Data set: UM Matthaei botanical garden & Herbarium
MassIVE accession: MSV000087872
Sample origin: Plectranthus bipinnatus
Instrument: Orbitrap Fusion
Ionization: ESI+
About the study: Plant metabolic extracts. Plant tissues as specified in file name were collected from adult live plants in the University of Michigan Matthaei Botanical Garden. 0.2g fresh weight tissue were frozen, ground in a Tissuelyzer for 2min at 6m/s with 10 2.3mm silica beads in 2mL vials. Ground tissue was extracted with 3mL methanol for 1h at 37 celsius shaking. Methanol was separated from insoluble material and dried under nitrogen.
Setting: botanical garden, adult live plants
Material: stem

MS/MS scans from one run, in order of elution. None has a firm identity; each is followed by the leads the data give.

Scan(Title=1, Precursor=599.1181, ChargeState="1+", RetentionTimeS=337, peak_mz=[599.1167, 286.0465, 287.0545, 437.0862, 163.0387, 419.0748, 286.0755, 152.0476, 233.7897, 565.7142, 324.9758, 167.1264, 94.9394, 63.0854], rel=[1000, 749, 712, 525, 331, 60, 59, 58, 54, 45, 42, 40, 36, 32], annotation=["C32H23O12+ precursor", "C15H10O6+•", "C15H11O6+", "C23H17O9+", "C9H7O3+", "C23H15O8+", "", "", "", "", "", "", "", ""])
Result: Ion formula probably C32H23O12+. Confidence 0.79.

Scan(Title=2, Precursor=761.1718, ChargeState="1+", RetentionTimeS=339, peak_mz=[599.1177, 437.0872, 286.0462, 287.0540, 337.4161, 163.0385, 745.8141, 337.1071, 377.0444, 356.1219, 136.1091, 155.1290, 741.9732, 320.3682], rel=[1000, 367, 285, 226, 220, 210, 170, 104, 71, 70, 67, 64, 63, 62], annotation=["C32H23O12+", "C23H17O9+", "C15H10O6+•", "C15H11O6+", "", "C9H7O3+", "", "C20H17O5+", "", "", "", "", "", ""])
Result: Ion formula probably C38H33O17+. This ion alone may not settle the call. Confidence 0.54.

Scan(Title=3, Precursor=521.1996, ChargeState="1+", RetentionTimeS=344, peak_mz=[521.1981, 191.0335, 169.0492, 323.0533, 97.0287, 335.0759, 231.0679, 145.0489, 127.0391, 107.0484], rel=[1000, 488, 476, 70, 65, 62, 36, 33, 32, 29], annotation=["C24H34NaO11+ precursor", "C10H7O4+", "C8H9O4+", "", "C5H5O2+", "C16H15O8+", "", "C6H9O4+", "C6H7O3+", "C7H7O+"])
Result: Ion formula probably C24H34NaO11+. Confidence 0.59.
Structure candidates for C24H34O11 [M+Na]+, most likely first: Iridodial glucoside tetraacetate, CC(=O)OCC1OC(OC2OC=C(C)C3CCC(C)C23)C(OC(C)=O)C(OC(C)=O)C1OC(C)=O 0.39; something else 0.61
